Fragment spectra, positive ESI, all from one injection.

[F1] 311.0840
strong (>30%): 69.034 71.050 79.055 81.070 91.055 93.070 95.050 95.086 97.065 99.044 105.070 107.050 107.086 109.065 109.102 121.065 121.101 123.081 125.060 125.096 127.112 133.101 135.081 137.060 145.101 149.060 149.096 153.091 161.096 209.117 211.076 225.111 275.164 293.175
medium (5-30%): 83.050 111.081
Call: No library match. Candidate ion formulas, none certain: C18H16O3P+ (score 0.59, explains 86%); C19H16ClO2+ (score 0.17, explains 86%). Top candidate: [M+H]+ of C18H15O3P. Assuming C18H16O3P+: fragments: 107.086 C8H11+, 105.070 C8H9+, 93.070 C7H9+, 91.055 C7H7+, 81.070 C6H9+, 79.055 C6H7+. RT 2.7 min.

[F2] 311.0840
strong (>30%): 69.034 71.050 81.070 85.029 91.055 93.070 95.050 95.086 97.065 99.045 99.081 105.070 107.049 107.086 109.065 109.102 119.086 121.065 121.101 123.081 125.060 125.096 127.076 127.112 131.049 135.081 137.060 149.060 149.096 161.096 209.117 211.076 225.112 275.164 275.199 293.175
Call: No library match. Candidate ion formulas, none certain: C18H16O3P+ (score 0.53, explains 96%); C19H16ClO2+ (score 0.44, explains 96%). Top candidate: [M+H]+ of C18H15O3P. Assuming C18H16O3P+: fragment formulas: 119.086 C9H11+, 107.086 C8H11+, 105.070 C8H9+, 93.070 C7H9+, 91.055 C7H7+, 81.070 C6H9+. RT 2.7 min.

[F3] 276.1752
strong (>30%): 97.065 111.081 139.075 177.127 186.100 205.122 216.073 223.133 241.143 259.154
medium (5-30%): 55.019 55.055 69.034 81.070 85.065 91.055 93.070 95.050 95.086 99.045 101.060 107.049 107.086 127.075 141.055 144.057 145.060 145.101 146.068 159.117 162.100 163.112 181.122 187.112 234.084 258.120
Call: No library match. No formula scored well. Small ions: 145.101 C11H13+, 95.086 C7H11+, 93.070 C7H9+, 91.055 C7H7+, 85.065 C5H9O+, 81.070 C6H9+, 69.034 C4H5O+, 55.055 C4H7+, 55.019 C3H3O+. RT 2.7 min.

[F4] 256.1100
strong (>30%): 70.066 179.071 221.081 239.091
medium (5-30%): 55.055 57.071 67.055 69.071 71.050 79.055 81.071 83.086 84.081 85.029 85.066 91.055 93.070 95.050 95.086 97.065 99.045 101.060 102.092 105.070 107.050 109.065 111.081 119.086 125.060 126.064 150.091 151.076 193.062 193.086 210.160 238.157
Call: Tentatively Radafaxine, CC1NC(C)(C)COC1(O)c1cccc(Cl)c1 (C13H18ClNO2, [M+H]+). A better scan would help confirm this. RT 2.7 min.
Candidates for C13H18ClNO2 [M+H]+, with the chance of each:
Radafaxine, CC1NC(C)(C)COC1(O)c1cccc(Cl)c1: 0.54
hydroxybupropion, CC(NC(C)(C)CO)C(=O)c1cccc(Cl)c1: 0.10
2-(4-chlorophenyl)-3,5,5-trimethylmorpholin-2-ol, CC1NC(C)(C)COC1(O)c1ccc(Cl)cc1: 0.07
none of these: 0.29
Peak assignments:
55.055 C4H7+
57.071 C4H9+
67.055 C5H7+
69.071 C5H9+
70.066 C4H8N+
71.050 C4H7O+
79.055 C6H7+
81.071 C6H9+
83.086 C6H11+
84.081 C5H10N+
85.029 C4H5O2+
85.066 C5H9O+
91.055 C7H7+
93.070 C7H9+
95.050 C6H7O+
95.086 C7H11+
97.065 C6H9O+
99.045 C5H7O2+
101.060 C5H9O2+
102.092 C5H12NO+
105.070 C8H9+
107.050 C7H7O+
109.065 C7H9O+
111.081 C7H11O+
119.086 C9H11+
125.060 C7H9O2+
150.091 C9H12NO+
151.076 C9H11O2+

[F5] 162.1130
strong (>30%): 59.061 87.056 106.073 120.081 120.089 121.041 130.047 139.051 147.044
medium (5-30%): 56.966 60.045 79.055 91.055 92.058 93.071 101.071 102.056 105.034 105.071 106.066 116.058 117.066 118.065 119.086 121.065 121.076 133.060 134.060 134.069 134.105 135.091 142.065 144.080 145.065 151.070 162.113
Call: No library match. No formula scored well. Small ions: 135.091 C8H11N2+, 102.056 C4H8NO2+, 101.071 C4H9N2O+, 87.056 C3H7N2O+, 60.045 C2H6NO+. RT 2.7 min.

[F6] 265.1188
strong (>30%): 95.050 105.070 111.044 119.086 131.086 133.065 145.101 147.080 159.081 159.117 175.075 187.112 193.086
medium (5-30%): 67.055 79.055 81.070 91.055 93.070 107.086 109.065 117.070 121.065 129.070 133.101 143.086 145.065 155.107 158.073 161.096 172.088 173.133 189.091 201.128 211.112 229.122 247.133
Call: Likely Phenylacetylglutamine, NC(=O)CCC(NC(=O)Cc1ccccc1)C(=O)O (C13H16N2O4, [M+H]+). Likely class: Carboxylic acids and derivatives. A better scan would help confirm this. RT 2.7 min.
Candidates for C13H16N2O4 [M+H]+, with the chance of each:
Phenylacetylglutamine, NC(=O)CCC(NC(=O)Cc1ccccc1)C(=O)O: 0.72
none of these: 0.28
Peak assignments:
67.055 C5H7+
79.055 C6H7+ (piece *c1ccccc1)
81.070 C6H9+
91.055 C7H7+ benzyl/tropylium
93.070 C7H9+ (piece *Cc1ccccc1)
95.050 C6H7O+
105.070 C8H9+
107.086 C8H11+
109.065 C7H9O+
111.044 C6H7O2+
117.070 C9H9+
119.086 C9H11+
121.065 C8H9O+ (piece *C(=O)Cc1ccccc1)
129.070 C10H9+
131.086 C10H11+
133.065 C9H9O+
133.101 C10H13+
143.086 C11H11+
145.065 C10H9O+
145.101 C11H13+
147.080 C10H11O+
155.107 C9H15O2+
158.073 C11H10O+•
159.081 C11H11O+
159.117 C12H15+
161.096 C11H13O+
172.088 C12H12O+•
175.075 C11H11O2+
189.091 C12H13O2+
193.086 C11H13O3+

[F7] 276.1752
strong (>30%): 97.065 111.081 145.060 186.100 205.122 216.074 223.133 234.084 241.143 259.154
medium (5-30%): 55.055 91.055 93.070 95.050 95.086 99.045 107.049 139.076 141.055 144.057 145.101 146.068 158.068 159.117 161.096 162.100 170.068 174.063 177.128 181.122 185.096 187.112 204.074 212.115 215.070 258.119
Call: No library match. No formula scored well. Small ions: 145.101 C11H13+, 95.086 C7H11+, 93.070 C7H9+, 91.055 C7H7+, 55.055 C4H7+. RT 2.7 min.

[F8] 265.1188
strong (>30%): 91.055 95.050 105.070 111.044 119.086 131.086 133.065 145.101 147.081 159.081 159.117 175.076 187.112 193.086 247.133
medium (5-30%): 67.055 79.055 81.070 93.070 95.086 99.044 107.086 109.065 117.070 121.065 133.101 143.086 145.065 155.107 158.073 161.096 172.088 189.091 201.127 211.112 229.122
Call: Likely Phenylacetylglutamine, NC(=O)CCC(NC(=O)Cc1ccccc1)C(=O)O (C13H16N2O4, [M+H]+). Likely class: Carboxylic acids and derivatives. A better scan would help confirm this. RT 2.7 min.
Candidates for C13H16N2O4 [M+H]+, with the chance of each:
Phenylacetylglutamine, NC(=O)CCC(NC(=O)Cc1ccccc1)C(=O)O: 0.72
none of these: 0.28
Peak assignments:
67.055 C5H7+
79.055 C6H7+ (piece *c1ccccc1)
81.070 C6H9+
91.055 C7H7+ benzyl/tropylium
93.070 C7H9+ (piece *Cc1ccccc1)
95.050 C6H7O+
95.086 C7H11+
99.044 C5H7O2+
105.070 C8H9+
107.086 C8H11+
109.065 C7H9O+
111.044 C6H7O2+
117.070 C9H9+
119.086 C9H11+
121.065 C8H9O+ (piece *C(=O)Cc1ccccc1)
131.086 C10H11+
133.065 C9H9O+
133.101 C10H13+
143.086 C11H11+
145.065 C10H9O+
145.101 C11H13+
147.081 C10H11O+
155.107 C9H15O2+
158.073 C11H10O+•
159.081 C11H11O+
159.117 C12H15+
161.096 C11H13O+
172.088 C12H12O+•
175.076 C11H11O2+
189.091 C12H13O2+
193.086 C11H13O3+

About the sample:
Source given for the study: chemicals
MS platform: Q Exactive Plus
Sample: time: 45 min; setting: Bench surface; material: carnitine; dose: 10 uM
Data set: Swabbing Project Massive Documents data
